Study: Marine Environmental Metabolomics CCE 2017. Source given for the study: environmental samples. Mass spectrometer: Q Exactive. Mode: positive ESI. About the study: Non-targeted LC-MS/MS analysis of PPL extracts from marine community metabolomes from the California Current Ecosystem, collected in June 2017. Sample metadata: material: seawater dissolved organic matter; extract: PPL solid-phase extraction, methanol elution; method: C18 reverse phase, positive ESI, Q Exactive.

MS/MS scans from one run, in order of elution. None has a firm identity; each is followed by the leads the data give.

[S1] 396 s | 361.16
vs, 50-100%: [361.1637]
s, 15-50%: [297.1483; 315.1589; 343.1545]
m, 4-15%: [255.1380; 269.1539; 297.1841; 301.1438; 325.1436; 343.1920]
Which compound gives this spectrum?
Not annotated.

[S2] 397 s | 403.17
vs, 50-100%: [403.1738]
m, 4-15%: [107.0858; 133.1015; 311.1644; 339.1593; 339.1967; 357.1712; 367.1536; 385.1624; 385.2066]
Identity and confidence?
Reads as calcium adduct ion (CaC17H33NO5S+). Estimated probability 0.62.

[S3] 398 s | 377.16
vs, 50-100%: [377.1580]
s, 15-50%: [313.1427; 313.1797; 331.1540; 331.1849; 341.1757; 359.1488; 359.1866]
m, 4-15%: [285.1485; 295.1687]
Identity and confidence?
No confident match or formula.

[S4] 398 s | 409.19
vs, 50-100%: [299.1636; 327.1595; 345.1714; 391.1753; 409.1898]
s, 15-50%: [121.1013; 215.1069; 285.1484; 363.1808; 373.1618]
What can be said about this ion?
Reads as calcium adduct ion (CaC17H36NO5Cl+). Estimated probability 0.52.

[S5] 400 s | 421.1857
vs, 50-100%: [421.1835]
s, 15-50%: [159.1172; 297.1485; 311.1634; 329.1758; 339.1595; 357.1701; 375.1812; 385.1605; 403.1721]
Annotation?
Low-mass fragments fit 159.1172 C12H15+.

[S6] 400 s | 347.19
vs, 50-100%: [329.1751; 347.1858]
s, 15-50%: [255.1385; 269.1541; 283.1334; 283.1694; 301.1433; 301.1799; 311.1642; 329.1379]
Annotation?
Not annotated.

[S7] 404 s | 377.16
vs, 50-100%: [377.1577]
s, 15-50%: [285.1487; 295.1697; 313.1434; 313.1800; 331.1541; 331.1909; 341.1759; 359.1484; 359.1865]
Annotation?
No confident match or formula.

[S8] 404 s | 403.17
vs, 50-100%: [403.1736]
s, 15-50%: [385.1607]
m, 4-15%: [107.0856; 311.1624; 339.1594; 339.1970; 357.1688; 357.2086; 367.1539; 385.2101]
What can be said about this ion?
Reads as calcium adduct ion (CaC17H33NO5S+). Estimated probability 0.62.

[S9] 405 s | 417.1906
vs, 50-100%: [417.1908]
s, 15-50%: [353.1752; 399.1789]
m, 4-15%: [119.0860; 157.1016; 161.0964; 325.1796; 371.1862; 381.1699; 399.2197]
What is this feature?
Low-mass fragments fit 119.0860 C9H11+.

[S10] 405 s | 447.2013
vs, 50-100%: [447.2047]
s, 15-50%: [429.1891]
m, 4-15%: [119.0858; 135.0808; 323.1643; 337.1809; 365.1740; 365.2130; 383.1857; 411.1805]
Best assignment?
Low-mass fragments fit 135.0808 C9H11O+, 119.0858 C9H11+.

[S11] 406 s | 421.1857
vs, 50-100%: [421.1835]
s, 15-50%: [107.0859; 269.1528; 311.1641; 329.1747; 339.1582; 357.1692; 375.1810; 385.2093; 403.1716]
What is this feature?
Low-mass fragments fit 107.0859 C8H11+.

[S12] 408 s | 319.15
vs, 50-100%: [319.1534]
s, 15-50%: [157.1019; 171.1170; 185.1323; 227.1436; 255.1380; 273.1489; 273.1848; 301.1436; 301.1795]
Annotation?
Not annotated.

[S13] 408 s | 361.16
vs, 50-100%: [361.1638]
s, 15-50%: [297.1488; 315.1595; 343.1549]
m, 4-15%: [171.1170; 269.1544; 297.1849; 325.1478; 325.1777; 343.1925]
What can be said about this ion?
Reads as calcium adduct ion (CaC15H31NO4S+). Estimated probability 0.56.

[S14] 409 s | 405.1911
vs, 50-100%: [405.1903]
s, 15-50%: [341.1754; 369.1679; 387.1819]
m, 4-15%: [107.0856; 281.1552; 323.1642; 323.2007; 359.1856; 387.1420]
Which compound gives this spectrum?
Low-mass fragments fit 107.0856 C8H11+.

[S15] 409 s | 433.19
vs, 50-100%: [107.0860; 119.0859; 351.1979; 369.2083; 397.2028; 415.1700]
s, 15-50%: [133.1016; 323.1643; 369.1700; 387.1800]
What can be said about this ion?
Low-mass fragments fit 133.1016 C10H13+, 119.0859 C9H11+, 107.0860 C8H11+.

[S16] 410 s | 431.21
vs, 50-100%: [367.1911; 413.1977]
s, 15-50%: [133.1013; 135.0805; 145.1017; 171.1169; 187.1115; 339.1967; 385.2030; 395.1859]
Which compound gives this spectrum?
Low-mass fragments fit 171.1169 C13H15+, 135.0805 C9H11O+, 133.1013 C10H13+.

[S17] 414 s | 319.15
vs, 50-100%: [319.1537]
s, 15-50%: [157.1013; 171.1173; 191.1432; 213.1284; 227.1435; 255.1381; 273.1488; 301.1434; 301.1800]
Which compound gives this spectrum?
No annotation.

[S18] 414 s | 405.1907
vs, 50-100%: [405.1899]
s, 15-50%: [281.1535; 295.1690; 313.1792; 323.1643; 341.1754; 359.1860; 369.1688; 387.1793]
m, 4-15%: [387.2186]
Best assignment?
No confident match or formula.

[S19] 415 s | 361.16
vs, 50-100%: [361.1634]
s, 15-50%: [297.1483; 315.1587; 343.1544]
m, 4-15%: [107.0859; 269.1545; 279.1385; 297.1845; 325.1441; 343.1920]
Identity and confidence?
Low-mass fragments fit 107.0859 C8H11+.

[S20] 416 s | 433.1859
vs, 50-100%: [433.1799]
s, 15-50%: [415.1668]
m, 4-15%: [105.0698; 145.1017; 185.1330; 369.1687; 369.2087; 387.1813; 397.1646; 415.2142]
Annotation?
Low-mass fragments fit 105.0698 C8H9+.

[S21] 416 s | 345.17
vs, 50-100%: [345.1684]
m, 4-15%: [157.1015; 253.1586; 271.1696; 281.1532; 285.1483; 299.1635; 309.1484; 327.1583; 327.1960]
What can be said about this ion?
No annotation.

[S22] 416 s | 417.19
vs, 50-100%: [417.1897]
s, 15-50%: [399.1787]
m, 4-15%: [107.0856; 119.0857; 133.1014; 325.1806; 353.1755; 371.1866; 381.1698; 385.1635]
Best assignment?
Low-mass fragments fit 133.1014 C10H13+, 119.0857 C9H11+, 107.0856 C8H11+.

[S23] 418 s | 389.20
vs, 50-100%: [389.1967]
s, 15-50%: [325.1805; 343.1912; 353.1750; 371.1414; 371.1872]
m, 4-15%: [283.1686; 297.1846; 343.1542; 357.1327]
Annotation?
Likely metal adduct ion. Estimated probability 0.61.

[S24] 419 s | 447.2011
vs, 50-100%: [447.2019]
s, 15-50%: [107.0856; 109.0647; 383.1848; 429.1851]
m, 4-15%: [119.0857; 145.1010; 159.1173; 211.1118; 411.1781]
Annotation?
Low-mass fragments fit 159.1173 C12H15+, 119.0857 C9H11+, 109.0647 C7H9O+, 107.0856 C8H11+.

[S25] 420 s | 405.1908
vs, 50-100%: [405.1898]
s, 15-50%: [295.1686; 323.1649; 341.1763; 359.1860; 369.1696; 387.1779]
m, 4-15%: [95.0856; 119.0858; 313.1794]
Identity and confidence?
Low-mass fragments fit 119.0858 C9H11+, 95.0856 C7H11+.

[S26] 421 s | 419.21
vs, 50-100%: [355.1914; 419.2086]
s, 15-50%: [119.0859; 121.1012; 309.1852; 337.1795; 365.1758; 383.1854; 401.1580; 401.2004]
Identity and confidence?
Low-mass fragments fit 121.1012 C9H13+, 119.0859 C9H11+.

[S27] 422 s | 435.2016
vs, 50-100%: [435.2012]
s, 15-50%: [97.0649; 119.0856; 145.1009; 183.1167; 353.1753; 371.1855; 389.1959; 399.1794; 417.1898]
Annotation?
Low-mass fragments fit 119.0856 C9H11+, 97.0649 C6H9O+.

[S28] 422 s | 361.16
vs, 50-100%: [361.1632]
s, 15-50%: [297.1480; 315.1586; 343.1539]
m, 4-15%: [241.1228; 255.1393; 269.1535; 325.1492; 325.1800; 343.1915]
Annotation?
No annotation.

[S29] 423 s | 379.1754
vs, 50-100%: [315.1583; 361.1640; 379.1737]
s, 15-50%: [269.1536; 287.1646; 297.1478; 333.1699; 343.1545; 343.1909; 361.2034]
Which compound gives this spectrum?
No confident match or formula.

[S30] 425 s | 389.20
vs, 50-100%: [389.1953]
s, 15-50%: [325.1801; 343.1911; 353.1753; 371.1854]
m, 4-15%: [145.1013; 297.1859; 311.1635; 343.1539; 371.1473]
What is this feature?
Likely metal adduct ion. Estimated probability 0.61.
